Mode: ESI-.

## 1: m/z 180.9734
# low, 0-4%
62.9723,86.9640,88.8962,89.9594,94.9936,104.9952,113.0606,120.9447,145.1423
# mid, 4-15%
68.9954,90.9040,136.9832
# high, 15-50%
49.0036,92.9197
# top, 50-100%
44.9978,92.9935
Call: Best ion formula, uncertain: C3HF3NaO4-. This ion alone may not settle the call. Estimated probability 0.62. RT = 608 s CE 35.
Annotated peaks: 136.9832: C2HF3NaO2-; 68.9954: CF3-; 44.9978: CHO2-

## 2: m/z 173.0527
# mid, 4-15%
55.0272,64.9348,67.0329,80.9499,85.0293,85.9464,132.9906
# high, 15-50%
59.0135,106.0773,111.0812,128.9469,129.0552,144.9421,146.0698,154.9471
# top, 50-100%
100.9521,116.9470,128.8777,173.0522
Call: No formula scored well. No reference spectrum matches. The spectrum may be mixed. RT = 563 s CE 20.

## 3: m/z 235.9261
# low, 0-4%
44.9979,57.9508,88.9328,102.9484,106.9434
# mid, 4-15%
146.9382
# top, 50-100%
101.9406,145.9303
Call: Reads as inorganic or metal-containing ion. Estimated probability 0.80. RT = 618 s CE 20.

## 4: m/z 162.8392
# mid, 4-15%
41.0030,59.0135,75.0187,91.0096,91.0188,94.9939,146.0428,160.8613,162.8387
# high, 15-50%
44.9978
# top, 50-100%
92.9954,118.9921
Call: No formula scored well. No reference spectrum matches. The spectrum may be mixed. RT = 605 s CE 35.

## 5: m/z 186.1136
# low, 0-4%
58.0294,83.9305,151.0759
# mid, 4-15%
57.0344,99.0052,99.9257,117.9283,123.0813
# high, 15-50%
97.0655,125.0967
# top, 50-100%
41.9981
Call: Tentatively 9-amino-9-oxononanoic acid, NC(=O)CCCCCCCC(=O)O (C9H17NO3, [M-H]-). Estimated probability 0.56. RT = 628 s CE 35.
Annotated peaks: 125.0967: C8H13O-; 123.0813: C8H11O-; 97.0655: C6H9O-; 57.0344: C3H5O-; 41.9981: CNO-
Chance of each structure for C9H17NO3 [M-H]-: 0.56 9-amino-9-oxononanoic acid, NC(=O)CCCCCCCC(=O)O; 0.44 other

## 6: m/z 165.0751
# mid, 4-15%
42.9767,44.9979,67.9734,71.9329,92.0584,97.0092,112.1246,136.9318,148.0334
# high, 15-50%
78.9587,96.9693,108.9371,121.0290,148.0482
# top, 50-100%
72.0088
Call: Losses from the precursor: NH3 to 148.0482. No formula scored well. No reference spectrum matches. RT = 626 s CE 35.

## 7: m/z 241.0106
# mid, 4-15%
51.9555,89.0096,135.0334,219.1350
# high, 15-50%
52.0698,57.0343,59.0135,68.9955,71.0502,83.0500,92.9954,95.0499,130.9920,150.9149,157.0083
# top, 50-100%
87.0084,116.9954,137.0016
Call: Ion formula C6H4F7O2-; adduct and structure open. A better scan would help confirm this. Much of the strong signal is not assigned to this ion. RT = 643 s CE 35.

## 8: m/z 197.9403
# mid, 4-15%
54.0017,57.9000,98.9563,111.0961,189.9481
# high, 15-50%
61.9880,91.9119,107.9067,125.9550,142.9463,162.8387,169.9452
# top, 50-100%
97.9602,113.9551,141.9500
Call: Reads as inorganic or metal-containing ion. Estimated probability 0.80. RT = 543 s CE 20.

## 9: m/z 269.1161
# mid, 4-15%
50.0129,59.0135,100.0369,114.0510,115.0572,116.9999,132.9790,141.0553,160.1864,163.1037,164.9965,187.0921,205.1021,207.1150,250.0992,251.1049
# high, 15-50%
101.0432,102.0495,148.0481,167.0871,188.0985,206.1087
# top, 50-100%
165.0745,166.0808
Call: Losses from the precursor: H2O to 251.1049. No formula scored well. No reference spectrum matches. RT = 644 s CE 20.

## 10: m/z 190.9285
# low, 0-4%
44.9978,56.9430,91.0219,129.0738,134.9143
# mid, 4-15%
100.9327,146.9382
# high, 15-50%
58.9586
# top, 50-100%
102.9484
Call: Reads as inorganic or metal-containing ion. Estimated probability 0.80. RT = 573 s CE 20.

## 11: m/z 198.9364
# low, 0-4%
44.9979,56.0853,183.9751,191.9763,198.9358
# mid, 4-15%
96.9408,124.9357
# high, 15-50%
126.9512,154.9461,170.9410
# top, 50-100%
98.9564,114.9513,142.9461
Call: Reads as inorganic or metal-containing ion. Estimated probability 0.80. RT = 561 s CE 20.

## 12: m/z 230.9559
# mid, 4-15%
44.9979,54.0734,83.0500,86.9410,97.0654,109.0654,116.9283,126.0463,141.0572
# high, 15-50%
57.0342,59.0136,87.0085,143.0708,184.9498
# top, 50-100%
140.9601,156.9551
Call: Losses from the precursor: CH2O2 to 184.9498, C2H2O3 to 156.9551. No formula scored well. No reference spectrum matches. RT = 579 s CE 35.

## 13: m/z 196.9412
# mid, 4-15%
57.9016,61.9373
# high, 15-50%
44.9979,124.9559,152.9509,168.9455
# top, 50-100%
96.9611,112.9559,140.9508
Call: Reads as inorganic or metal-containing ion. Estimated probability 0.80. RT = 570 s CE 20.

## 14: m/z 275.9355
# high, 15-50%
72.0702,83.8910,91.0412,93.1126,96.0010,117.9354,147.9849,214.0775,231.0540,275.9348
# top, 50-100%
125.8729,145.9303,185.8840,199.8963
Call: Reads as inorganic or metal-containing ion. Estimated probability 0.80. RT = 557 s CE 20.

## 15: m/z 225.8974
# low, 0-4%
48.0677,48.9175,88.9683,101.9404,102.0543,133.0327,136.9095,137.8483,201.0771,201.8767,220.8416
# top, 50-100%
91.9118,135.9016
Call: Reads as inorganic or metal-containing ion. Estimated probability 0.80. RT = 542 s CE 20.

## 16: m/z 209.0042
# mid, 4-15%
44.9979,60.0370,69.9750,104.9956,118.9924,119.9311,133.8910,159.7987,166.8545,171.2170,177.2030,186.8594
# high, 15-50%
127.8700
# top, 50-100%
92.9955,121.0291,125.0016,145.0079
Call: Best ion formula, uncertain: C5H3F6O2-. This spectrum alone may not be enough to confirm it. Estimated probability 0.83. RT = 632 s CE 20.
Annotated peaks: 145.0079: C4H2F5-; 125.0016: C4HF4-; 118.9924: C2F5-; 104.9956: C4F3-; 92.9955: C3F3-; 44.9979: CHO2-

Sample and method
Species: Homo sapiens
Acquired on: Thermo Orbitrap Fusion Lumos Tribrid
Preparation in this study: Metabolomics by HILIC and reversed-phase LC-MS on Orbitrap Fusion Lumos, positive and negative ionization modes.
Method: reversed-phase negative mode
Health: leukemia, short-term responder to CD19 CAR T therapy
Material: CAR-T cells
Treatment: rapamycin (mTOR inhibitor)
Run details: outcome: Short term responders
Dataset: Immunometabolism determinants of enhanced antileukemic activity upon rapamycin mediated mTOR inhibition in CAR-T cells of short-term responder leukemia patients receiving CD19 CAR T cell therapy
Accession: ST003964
